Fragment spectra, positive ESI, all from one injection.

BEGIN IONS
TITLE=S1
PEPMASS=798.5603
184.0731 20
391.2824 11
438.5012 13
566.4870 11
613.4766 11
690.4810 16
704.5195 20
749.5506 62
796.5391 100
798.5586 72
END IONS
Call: Tentative composition C44H81NO9P+. A better scan would help confirm this. RT = 5.6 min

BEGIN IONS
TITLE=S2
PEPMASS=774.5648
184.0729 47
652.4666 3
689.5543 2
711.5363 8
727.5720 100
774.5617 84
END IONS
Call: Tentative composition C42H81NO9P+. RT = 5.7 min

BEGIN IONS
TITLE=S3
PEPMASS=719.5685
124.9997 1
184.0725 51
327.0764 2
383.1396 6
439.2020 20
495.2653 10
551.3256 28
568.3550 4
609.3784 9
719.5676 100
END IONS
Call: Tentative composition C39H80N2O7P+. A better scan would help confirm this. RT = 5.7 min

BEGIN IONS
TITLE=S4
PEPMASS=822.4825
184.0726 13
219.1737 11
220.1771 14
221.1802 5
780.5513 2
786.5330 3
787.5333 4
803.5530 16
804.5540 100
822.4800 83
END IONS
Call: Tentative composition C48H69KN3O6+. This ion alone may not settle the call. RT = 5.7 min

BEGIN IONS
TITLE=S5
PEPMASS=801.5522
203.1429 2
219.1746 74 C15H23O+
220.1424 2
715.5729 3
728.4614 4 C44H62N3O6+ (C4H11N lost)
733.5450 2
784.5234 31 C48H70N3O6+ (NH3 lost)
798.9791 2
801.5482 100 C48H73N4O6+ (precursor)
END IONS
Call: [M+NH4]+ of C48H69N3O6; best candidate, uncertain: Irganox 3114, CC(C)(C)c1cc(Cn2c(=O)n(Cc3cc(C(C)(C)C)c(O)c(C(C)(C)C)c3)c(=O)n(Cc3cc(C(C)(C)C)c(O)c(C(C)(C)C)c3)c2=O)cc(C(C)(C)C)c1O. Confidence 0.66. RT = 5.8 min.
Ranked candidates for C48H69N3O6 [M+NH4]+: Irganox 3114, CC(C)(C)c1cc(Cn2c(=O)n(Cc3cc(C(C)(C)C)c(O)c(C(C)(C)C)c3)c(=O)n(Cc3cc(C(C)(C)C)c(O)c(C(C)(C)C)c3)c2=O)cc(C(C)(C)C)c1O, p=0.66; other, p=0.34

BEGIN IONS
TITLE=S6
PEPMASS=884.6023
264.2683 26 C18H34N+
502.4969 15
520.5081 100
538.5173 12 C34H68NO3+
780.5499 29 C40H78NO13+
804.5488 11
842.5746 30
844.6108 100
862.6230 86
884.6058 53 C46H87NNaO13+ (precursor)
END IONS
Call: Tentative composition C46H87NNaO13+. Confidence 0.61. RT = 5.9 min

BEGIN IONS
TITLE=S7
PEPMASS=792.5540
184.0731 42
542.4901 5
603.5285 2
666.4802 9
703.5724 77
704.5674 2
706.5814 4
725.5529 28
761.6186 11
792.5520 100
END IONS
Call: Tentative composition C45H79NO8P+. RT = 6.0 min

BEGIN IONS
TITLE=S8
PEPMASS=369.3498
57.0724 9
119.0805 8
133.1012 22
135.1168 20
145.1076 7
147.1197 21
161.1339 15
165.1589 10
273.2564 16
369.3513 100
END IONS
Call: Composition C27H45+; not identified further. RT = 6.1 min

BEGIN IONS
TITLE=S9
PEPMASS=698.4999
119.0852 26 C9H11+
413.3250 3
547.3986 4 C33H55O6+
656.1718 2
681.4696 100 C42H65O7+ (NH3 lost)
698.4966 42 C42H68NO7+ (precursor)
END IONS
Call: Tentative composition C42H68NO7+. Confidence 0.58. RT = 6.2 min.
Ranked candidates for C42H64O7 [M+NH4]+: CCCCCCCCCCCCCCCCCC(=O)OCC(O)C1OC(c2ccc(C)c(C)c2)OC2COC(c3ccc(C)c(C)c3)OC21, p=0.14; other, p=0.86

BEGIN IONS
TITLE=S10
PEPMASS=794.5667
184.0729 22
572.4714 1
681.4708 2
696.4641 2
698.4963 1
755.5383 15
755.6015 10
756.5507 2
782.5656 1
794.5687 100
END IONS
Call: Tentative composition C45H81NO8P+. RT = 6.2 min

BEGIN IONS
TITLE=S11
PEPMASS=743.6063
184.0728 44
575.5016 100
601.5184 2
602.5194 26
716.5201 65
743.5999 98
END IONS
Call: Tentative composition C42H84N2O6P+. RT = 6.5 min

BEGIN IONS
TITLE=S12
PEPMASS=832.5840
184.0735 18 C5H15NO4P+
185.0762 1
786.5906 11
829.9191 1
832.5838 100 C48H83NO8P+ (precursor)
END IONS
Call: C48H83NO8P+; most likely C48H82NO8P as [M+H]+. No structure assigned. Likely class: Glycerophospholipids. Confidence 0.81. RT = 6.5 min

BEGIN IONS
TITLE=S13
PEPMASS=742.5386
184.0733 32 C5H15NO4P+
601.5179 100 C39H69O4+
731.6055 71
742.5411 88 C41H77NO8P+ (precursor)
END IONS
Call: Tentative composition C41H77NO8P+. Confidence 0.82. RT = 6.6 min

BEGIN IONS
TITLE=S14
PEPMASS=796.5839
184.0733 20 C5H15NO4P+
782.5687 14 C44H81NO8P+ (CH2 lost)
784.5812 1
785.5844 1
786.5861 1
794.0302 1
796.5833 100 C45H83NO8P+ (precursor)
END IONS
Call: Tentative composition C45H83NO8P+. Confidence 0.80. RT = 6.6 min

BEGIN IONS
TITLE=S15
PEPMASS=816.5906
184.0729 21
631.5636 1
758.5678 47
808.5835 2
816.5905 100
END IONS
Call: Tentative composition C48H83NO7P+. This ion alone may not settle the call. RT = 6.7 min

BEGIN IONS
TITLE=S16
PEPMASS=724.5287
203.1791 1
266.2840 1
279.2683 1
361.2744 38 C23H37O3+
364.2617 20
484.2820 3 C25H43NO6P+
583.5089 12 C39H67O3+
706.5156 1
718.5764 6
724.5266 100 C41H75NO7P+ (precursor)
END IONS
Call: A weak lead: PE O-36:5, C41H74NO7P, [M+H]+. Confidence 0.59. RT = 6.8 min

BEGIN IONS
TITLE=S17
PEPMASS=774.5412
184.0734 100 C5H15NO4P+
185.0760 18
186.0773 8
385.2737 59
390.2760 28
508.2806 4 C27H43NO6P+
601.5168 4
633.5226 16 C43H69O3+
742.5734 85
772.1033 3
END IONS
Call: Composition C45H77NO7P+; not identified further. Likely class: Glycerophospholipids. A better scan would help confirm this. Confidence 0.90. RT = 6.8 min

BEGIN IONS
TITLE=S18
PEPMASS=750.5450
184.0734 6 C5H15NO4P+
361.2744 25 C23H37O3+
364.2602 2 C18H39NO4P+
387.2899 5 C25H39O3+
390.2770 16
484.2818 2 C25H43NO6P+
609.5236 12 C41H69O3+
726.5422 2
733.6198 32
750.5437 100 C43H77NO7P+ (precursor)
END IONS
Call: Composition C43H77NO7P+; not identified further. Confidence 0.99. RT = 6.9 min

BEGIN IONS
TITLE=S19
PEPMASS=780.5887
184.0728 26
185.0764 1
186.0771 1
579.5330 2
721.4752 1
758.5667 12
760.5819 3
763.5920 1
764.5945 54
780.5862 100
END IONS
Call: Tentative composition C45H83NO7P+. RT = 6.9 min

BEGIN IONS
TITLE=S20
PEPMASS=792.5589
184.0731 58 C5H15NO4P+
611.5377 26 C41H71O3+
651.5336 100 C43H71O4+
752.5543 39
790.0463 3
END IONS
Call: Tentative composition C45H79NO8P+. A better scan would help confirm this. Confidence 0.73. RT = 7.0 min

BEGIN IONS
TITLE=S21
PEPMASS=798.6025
184.0731 18 C5H15NO4P+
651.5326 3
792.5854 14
796.0419 1
798.5988 100 C45H85NO8P+ (precursor)
END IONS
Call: C45H85NO8P+; most likely C45H84NO8P as [M+H]+. No structure assigned. Confidence 0.81. RT = 7.0 min

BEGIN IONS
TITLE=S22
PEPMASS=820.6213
184.0732 24 C5H15NO4P+
762.5980 3
812.6144 15
817.9909 1
820.6187 100 C48H87NO7P+ (precursor)
END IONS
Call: C48H87NO7P+; most likely C48H86NO7P as [M+H]+. No structure assigned. Likely class: Glycerophospholipids. Confidence 0.77. RT = 7.4 min

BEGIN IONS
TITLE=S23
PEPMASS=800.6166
184.0731 18 C5H15NO4P+
773.6232 14
798.0498 1
800.6154 100 C45H87NO8P+ (precursor)
END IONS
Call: C45H87NO8P+; most likely C45H86NO8P as [M+H]+. No structure assigned. Confidence 0.85. RT = 7.5 min

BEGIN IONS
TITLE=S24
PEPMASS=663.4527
287.2379 3 C20H31O+
339.2887 14
439.2029 10 C26H32O4P+
495.2649 32 C30H40O4P+
551.3257 32 C34H48O4P+
607.3894 36 C38H56O4P+ (C4H8 lost)
625.5159 11
643.5294 9
660.5541 14
663.4526 100 C42H64O4P+ (precursor)
END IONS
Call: [M+H]+ of C42H63O4P, probably Tris(2,4-di-tert-butylphenyl)phosphate, CC(C)(C)c1ccc(OP(=O)(Oc2ccc(C(C)(C)C)cc2C(C)(C)C)Oc2ccc(C(C)(C)C)cc2C(C)(C)C)c(C(C)(C)C)c1. Confidence 0.75. RT = 7.7 min.
Ranked candidates for C42H63O4P [M+H]+: Tris(2,4-di-tert-butylphenyl)phosphate, CC(C)(C)c1ccc(OP(=O)(Oc2ccc(C(C)(C)C)cc2C(C)(C)C)Oc2ccc(C(C)(C)C)cc2C(C)(C)C)c(C(C)(C)C)c1, p=0.75; tris(3,5-ditert-butylphenyl) phosphate, CC(C)(C)c1cc(OP(=O)(Oc2cc(C(C)(C)C)cc(C(C)(C)C)c2)Oc2cc(C(C)(C)C)cc(C(C)(C)C)c2)cc(C(C)(C)C)c1, p=0.04; other, p=0.21

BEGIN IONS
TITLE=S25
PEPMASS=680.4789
439.2023 4
495.2646 18 C30H40O4P+
551.3276 21 C34H48O4P+
607.3899 27 C38H56O4P+ (C4H11N lost)
663.4530 100 C42H64O4P+ (NH3 lost)
680.4778 8 C42H67NO4P+ (precursor)
END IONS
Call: [M+NH4]+ of C42H63O4P, probably Tris(2,4-di-tert-butylphenyl)phosphate, CC(C)(C)c1ccc(OP(=O)(Oc2ccc(C(C)(C)C)cc2C(C)(C)C)Oc2ccc(C(C)(C)C)cc2C(C)(C)C)c(C(C)(C)C)c1. Confidence 0.73. RT = 7.7 min.
Ranked candidates for C42H63O4P [M+NH4]+: Tris(2,4-di-tert-butylphenyl)phosphate, CC(C)(C)c1ccc(OP(=O)(Oc2ccc(C(C)(C)C)cc2C(C)(C)C)Oc2ccc(C(C)(C)C)cc2C(C)(C)C)c(C(C)(C)C)c1, p=0.73; tris(3,5-ditert-butylphenyl) phosphate, CC(C)(C)c1cc(OP(=O)(Oc2cc(C(C)(C)C)cc(C(C)(C)C)c2)Oc2cc(C(C)(C)C)cc(C(C)(C)C)c2)cc(C(C)(C)C)c1, p=0.04; other, p=0.23

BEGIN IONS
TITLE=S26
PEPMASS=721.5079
59.0625 6
184.0731 2
439.2037 5 C26H32O4P+
495.2643 22 C30H40O4P+
551.3256 25 C34H48O4P+
580.5367 9
607.3893 32 C38H56O4P+
663.4525 100 C42H64O4P+ (C2H6N2 lost)
680.4789 10 C42H67NO4P+ (C2H3N lost)
721.5042 60 C44H70N2O4P+ (precursor)
END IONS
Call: Tentative composition C44H70N2O4P+. This ion alone may not settle the call. Confidence 0.75. RT = 7.7 min

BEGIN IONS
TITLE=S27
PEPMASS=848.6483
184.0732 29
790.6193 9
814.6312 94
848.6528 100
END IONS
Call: Tentative composition C50H91NO7P+. A better scan would help confirm this. RT = 7.8 min

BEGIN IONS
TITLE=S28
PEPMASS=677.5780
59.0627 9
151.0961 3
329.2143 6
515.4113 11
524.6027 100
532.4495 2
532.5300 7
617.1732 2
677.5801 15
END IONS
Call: Tentative composition C41H77N2O5+. This ion alone may not settle the call. RT = 7.8 min

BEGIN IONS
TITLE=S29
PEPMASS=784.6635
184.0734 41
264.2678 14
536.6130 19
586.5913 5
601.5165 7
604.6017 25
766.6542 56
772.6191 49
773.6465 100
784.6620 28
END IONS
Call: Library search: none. No confident formula. Losses from the precursor: H2O to 766.6542, C6H12O6 to 604.6017. RT = 7.9 min

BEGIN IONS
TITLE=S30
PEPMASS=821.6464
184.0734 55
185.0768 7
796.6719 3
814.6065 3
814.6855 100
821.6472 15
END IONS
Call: Tentative composition C46H91N2NaO6P+. Much of the strong signal is not assigned to this ion. RT = 7.9 min

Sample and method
Species: Homo sapiens
Material: plasma
Project: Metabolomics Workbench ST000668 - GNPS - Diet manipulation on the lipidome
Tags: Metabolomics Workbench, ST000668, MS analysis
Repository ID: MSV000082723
